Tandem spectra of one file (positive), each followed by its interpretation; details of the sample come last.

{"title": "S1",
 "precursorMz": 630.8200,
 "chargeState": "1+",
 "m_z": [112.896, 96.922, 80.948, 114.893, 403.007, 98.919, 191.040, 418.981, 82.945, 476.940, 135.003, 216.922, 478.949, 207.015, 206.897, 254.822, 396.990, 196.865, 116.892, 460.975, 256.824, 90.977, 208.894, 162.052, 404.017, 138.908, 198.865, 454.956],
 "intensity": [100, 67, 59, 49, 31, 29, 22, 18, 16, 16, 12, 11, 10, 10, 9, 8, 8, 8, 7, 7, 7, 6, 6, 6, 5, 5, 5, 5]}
Likely inorganic or metal-containing ion. Observed at 0.3 min.

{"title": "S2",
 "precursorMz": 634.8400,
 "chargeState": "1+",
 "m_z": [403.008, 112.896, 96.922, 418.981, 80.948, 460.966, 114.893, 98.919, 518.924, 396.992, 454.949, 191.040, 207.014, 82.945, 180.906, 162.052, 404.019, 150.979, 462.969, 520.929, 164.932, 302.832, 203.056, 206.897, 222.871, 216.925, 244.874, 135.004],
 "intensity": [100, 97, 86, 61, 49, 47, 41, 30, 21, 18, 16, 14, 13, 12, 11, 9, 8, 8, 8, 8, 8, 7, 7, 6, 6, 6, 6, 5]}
Likely inorganic or metal-containing ion. Observed at 0.3 min.

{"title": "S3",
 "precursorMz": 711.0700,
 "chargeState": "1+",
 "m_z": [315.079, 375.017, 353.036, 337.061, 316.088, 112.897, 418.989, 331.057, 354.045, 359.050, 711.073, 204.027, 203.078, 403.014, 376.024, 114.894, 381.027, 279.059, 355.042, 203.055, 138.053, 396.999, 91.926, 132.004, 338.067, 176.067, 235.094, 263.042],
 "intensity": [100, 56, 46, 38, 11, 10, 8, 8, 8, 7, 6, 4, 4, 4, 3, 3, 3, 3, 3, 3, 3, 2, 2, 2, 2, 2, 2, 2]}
Candidate ion formulas, none certain: C28H23O22+ 0.37. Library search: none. Observed at 0.3 min.

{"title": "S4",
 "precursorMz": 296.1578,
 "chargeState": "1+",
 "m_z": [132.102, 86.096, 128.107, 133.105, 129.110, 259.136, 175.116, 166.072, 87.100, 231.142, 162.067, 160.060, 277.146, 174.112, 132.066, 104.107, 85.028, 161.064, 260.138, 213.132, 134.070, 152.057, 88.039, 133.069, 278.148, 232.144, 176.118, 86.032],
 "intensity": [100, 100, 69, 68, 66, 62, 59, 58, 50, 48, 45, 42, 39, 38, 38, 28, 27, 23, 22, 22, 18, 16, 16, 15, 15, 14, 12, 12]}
C12H23N3NaO4+; most likely C12H23N3O4 as [M+Na]+. No structure assigned. This ion alone may not settle the call. Observed at 0.4 min.
Annotated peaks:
- 85.028: C4H5O2+
- 86.096: C5H12N+
- 88.039: C3H6NO2+
- 104.107: C5H14NO+
- 128.107: C7H14NO+
- 132.066: C5H10NO3+
- 132.102: C6H14NO2+
- 160.060: C6H10NO4+
- 162.067: C8H8N3O+
- 174.112: C8H16NO3+

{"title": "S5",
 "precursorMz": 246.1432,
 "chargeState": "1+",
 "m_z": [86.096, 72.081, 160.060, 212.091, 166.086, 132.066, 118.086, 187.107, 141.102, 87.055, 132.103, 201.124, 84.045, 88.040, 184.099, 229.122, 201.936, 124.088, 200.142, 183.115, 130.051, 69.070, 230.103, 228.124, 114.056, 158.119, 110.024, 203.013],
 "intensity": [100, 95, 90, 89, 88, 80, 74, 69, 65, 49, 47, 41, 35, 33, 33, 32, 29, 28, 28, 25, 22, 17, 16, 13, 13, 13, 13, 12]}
Best ion formula, uncertain: C10H20N3O4+. Likely class: Carboxylic acids and derivatives. Observed at 0.5 min.
Ranked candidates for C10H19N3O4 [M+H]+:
- 21% Asparaginyl-Isoleucine, CCC(C)C(NC(=O)C(N)CC(N)=O)C(=O)O
- 6% Asn-Leu, CC(C)CC(NC(=O)C(N)CC(N)=O)C(=O)O
- 73% something else
Annotated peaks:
- 69.070: C5H9+
- 72.081: C4H10N+
- 84.045: C4H6NO+
- 86.096: C5H12N+
- 87.055: C3H7N2O+
- 88.040: C3H6NO2+
- 110.024: C5H4NO2+
- 114.056: C5H8NO2+
- 118.086: C5H12NO2+
- 130.051: C5H8NO3+
- 132.066: C5H10NO3+
- 141.102: C7H13N2O+
- 160.060: C6H10NO4+ (loss of C4H10N2)
- 166.086: C9H12NO2+ (loss of CH8N2O2)
- 187.107: C8H15N2O3+ (loss of C2H5NO)
- 201.124: C9H17N2O3+ (loss of CH3NO)

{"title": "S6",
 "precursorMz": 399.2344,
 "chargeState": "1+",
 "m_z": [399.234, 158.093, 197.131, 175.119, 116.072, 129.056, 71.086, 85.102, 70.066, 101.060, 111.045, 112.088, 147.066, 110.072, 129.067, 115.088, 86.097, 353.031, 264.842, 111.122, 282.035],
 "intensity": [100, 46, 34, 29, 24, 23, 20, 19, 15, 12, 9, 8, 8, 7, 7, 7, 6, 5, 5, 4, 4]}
Likely Pyroglutamylisoleucylarginine, CCC(C)C(NC(=O)C1CCC(=O)N1)C(=O)NC(CCCN=C(N)N)C(=O)O or a close isomer (C17H30N6O5, [M+H]+). Observed at 0.6 min.
Ranked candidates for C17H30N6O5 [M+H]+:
- 13% Pyroglutamylisoleucylarginine, CCC(C)C(NC(=O)C1CCC(=O)N1)C(=O)NC(CCCN=C(N)N)C(=O)O
- 13% CC(C)CC(NC(=O)C1CCC(=O)N1)C(=O)NC(CCCN=C(N)N)C(=O)O
- 74% something else
Annotated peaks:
- 70.066: C4H8N+
- 71.086: C5H11+
- 85.102: C6H13+
- 86.097: C5H12N+
- 101.060: C5H9O2+
- 110.072: C5H8N3+
- 111.045: C6H7O2+
- 112.088: C5H10N3+
- 115.088: C5H11N2O+
- 116.072: C5H10NO2+
- 129.067: C5H9N2O2+
- 158.093: C6H12N3O2+
- 175.119: C6H15N4O2+
- 399.234: C17H31N6O5+ (precursor)

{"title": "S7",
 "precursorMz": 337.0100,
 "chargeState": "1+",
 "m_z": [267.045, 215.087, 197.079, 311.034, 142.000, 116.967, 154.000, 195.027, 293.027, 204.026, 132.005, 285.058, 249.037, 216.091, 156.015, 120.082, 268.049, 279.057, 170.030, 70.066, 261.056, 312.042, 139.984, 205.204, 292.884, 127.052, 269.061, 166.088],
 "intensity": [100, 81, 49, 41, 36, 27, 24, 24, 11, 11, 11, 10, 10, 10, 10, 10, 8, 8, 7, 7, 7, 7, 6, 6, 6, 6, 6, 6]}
Small ions: 70.066 C4H8N+. Formula: undetermined. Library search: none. Observed at 0.8 min.

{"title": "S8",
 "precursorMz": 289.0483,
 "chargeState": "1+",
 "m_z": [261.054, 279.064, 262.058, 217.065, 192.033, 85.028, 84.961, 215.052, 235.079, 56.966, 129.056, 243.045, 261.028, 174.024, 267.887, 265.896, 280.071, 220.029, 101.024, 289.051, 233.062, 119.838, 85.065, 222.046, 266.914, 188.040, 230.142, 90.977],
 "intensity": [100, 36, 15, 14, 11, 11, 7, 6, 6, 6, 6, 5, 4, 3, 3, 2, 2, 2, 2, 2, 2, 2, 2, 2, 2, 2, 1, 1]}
Best ion formula, uncertain: C18H9O4+. Observed at 0.8 min.
Annotated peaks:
- 217.065: C16H9O+ (loss of C2O3)
- 261.054: C17H9O3+ (loss of CO)
- 289.051: C18H9O4+ (precursor)

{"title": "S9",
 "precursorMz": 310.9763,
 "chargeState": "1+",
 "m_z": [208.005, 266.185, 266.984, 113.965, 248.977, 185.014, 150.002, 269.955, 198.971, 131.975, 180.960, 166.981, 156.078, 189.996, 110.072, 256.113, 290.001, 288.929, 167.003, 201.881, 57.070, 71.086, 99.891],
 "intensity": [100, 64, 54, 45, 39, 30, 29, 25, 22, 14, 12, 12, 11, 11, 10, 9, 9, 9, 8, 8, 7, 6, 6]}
Reads as iron adduct ion (FeC10H11N2O4S+). Observed at 0.9 min.

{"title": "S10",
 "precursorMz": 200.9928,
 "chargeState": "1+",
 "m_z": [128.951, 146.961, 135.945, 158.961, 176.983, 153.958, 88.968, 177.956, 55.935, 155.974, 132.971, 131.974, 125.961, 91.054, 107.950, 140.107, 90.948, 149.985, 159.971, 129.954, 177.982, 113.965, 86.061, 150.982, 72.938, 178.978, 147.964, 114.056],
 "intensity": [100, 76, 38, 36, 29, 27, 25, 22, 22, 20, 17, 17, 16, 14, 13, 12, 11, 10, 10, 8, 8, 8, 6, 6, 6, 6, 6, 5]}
Likely inorganic or metal-containing ion. Observed at 1.5 min.

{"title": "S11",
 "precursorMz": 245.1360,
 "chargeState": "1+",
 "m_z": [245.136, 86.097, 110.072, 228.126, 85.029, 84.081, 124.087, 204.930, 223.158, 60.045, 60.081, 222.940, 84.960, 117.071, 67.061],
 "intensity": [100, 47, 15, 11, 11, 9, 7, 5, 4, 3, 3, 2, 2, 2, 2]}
Small ions: 86.097 C5H12N+, 84.081 C5H10N+, 60.081 C3H10N+. Often a marker: 86.097 (leucine or isoleucine immonium), 84.081 (lysine or pipecolate immonium); isomers are possible. Formula: undetermined. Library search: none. Observed at 1.6 min.

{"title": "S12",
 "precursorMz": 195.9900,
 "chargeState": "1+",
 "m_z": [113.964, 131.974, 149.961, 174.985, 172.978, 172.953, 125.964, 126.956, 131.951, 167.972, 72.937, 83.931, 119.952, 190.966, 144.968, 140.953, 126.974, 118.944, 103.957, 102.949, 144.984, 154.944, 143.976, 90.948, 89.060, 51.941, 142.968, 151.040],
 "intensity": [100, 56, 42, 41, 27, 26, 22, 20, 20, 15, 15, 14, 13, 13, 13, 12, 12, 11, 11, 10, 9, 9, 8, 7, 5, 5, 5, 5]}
Likely inorganic or metal-containing ion. Observed at 1.8 min.

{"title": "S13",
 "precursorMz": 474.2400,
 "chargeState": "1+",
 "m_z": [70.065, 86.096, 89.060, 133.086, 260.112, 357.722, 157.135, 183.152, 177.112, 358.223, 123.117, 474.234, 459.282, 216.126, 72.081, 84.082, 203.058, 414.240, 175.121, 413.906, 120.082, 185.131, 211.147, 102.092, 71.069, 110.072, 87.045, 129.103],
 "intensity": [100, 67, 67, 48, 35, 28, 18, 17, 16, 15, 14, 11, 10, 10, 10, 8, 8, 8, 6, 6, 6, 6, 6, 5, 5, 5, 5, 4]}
Small ions: 123.117 C9H15+, 89.060 C4H9O2+, 86.096 C5H12N+, 84.082 C5H10N+, 72.081 C4H10N+, 70.065 C4H8N+. Often a marker: 89.060 (polyethylene glycol unit), 86.096 (leucine or isoleucine immonium), 70.065 (proline immonium); isomers are possible. Formula: undetermined. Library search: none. Observed at 2.2 min.

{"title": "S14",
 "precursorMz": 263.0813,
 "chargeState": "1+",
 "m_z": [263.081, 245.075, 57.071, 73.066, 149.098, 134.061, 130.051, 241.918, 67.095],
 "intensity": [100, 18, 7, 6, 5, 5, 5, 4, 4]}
Small ions: 73.066 C4H9O+, 57.071 C4H9+. Formula: undetermined. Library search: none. Observed at 3.3 min.

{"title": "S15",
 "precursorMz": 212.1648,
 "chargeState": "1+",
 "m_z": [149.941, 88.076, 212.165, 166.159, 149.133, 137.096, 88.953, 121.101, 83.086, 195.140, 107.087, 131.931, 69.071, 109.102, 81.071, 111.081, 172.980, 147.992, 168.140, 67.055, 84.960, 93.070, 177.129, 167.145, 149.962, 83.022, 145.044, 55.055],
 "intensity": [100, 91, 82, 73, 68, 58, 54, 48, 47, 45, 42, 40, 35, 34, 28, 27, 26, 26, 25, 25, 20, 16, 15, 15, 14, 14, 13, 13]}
Ion formula C12H22NO2+; adduct and structure open. Observed at 3.3 min.
Ranked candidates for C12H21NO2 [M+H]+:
- 10% azacyclotridecane-2,13-dione, O=C1CCCCCCCCCCC(=O)N1
- 90% something else
Annotated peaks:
- 55.055: C4H7+
- 67.055: C5H7+
- 69.071: C5H9+
- 81.071: C6H9+
- 83.086: C6H11+
- 88.076: C4H10NO+
- 93.070: C7H9+
- 107.087: C8H11+
- 109.102: C8H13+
- 111.081: C7H11O+
- 121.101: C9H13+ (loss of C3H9NO2)
- 137.096: C9H13O+ (loss of C3H9NO)
- 149.133: C11H17+ (loss of CH5NO2)
- 166.159: C11H20N+ (loss of CH2O2)
- 212.165: C12H22NO2+ (precursor)

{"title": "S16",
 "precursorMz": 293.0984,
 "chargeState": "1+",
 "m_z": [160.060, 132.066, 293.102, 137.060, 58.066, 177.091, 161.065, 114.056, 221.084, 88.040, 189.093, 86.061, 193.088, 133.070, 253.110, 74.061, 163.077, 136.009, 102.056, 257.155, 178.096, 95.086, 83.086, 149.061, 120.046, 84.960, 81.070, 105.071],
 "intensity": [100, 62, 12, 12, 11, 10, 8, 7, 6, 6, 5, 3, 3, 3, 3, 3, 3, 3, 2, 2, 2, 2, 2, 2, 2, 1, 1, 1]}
[M+H]+ of C10H16N2O8; best candidate, uncertain: EDTA, O=C(O)CN(CCN(CC(=O)O)CC(=O)O)CC(=O)O. Likely class: Carboxylic acids and derivatives. Observed at 3.4 min.
Ranked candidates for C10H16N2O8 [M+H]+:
- 63% EDTA, O=C(O)CN(CCN(CC(=O)O)CC(=O)O)CC(=O)O
- 6% C=COON(CCN(CC(=O)O)CC(=O)O)OOC=C
- 6% O=CC(O)N(CCN(CC(=O)O)CC(=O)O)CC(=O)O
- 25% something else
Annotated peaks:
- 58.066: C3H8N+
- 88.040: C3H6NO2+
- 132.066: C5H10NO3+
- 137.060: C8H9O2+
- 160.060: C6H10NO4+

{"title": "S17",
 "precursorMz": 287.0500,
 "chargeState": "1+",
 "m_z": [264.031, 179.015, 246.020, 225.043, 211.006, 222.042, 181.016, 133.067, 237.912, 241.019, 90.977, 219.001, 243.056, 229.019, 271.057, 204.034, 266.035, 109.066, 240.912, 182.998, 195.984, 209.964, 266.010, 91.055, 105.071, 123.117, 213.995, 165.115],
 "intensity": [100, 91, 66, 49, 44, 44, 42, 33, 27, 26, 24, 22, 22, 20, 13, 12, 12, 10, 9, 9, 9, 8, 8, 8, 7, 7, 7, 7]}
Reads as iron adduct ion (FeC13H15N2O2+). Observed at 3.5 min.

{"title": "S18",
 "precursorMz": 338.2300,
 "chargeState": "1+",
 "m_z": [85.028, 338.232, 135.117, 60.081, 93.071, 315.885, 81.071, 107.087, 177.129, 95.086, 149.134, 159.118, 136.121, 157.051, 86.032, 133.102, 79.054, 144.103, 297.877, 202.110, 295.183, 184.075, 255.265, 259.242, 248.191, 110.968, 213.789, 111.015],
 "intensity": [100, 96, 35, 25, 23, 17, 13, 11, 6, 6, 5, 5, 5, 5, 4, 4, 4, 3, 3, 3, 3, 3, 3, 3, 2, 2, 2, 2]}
Tentatively the lipid CAR 12:3 (C19H31NO4, [M+H]+). Observed at 3.6 min.
Annotated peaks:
- 60.081: C3H10N+
- 81.071: C6H9+
- 85.028: C4H5O2+
- 93.071: C7H9+
- 95.086: C7H11+
- 107.087: C8H11+
- 135.117: C10H15+
- 338.232: C19H32NO4+ (precursor)

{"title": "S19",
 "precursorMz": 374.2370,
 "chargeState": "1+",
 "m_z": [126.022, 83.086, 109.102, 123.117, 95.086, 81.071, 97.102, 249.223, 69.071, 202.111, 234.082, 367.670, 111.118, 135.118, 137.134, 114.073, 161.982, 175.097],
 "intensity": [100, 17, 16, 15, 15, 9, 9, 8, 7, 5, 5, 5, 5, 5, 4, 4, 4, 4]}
Small ions: 123.117 C9H15+, 109.102 C8H13+, 97.102 C7H13+, 95.086 C7H11+, 83.086 C6H11+, 81.071 C6H9+, 69.071 C5H9+. Formula: undetermined. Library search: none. Observed at 3.7 min.

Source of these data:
Organism: Homo sapiens
Acquired on: Q Exactive
Preparation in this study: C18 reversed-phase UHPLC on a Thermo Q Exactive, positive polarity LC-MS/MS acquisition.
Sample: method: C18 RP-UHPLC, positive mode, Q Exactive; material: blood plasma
Study: ONR HumanStudy
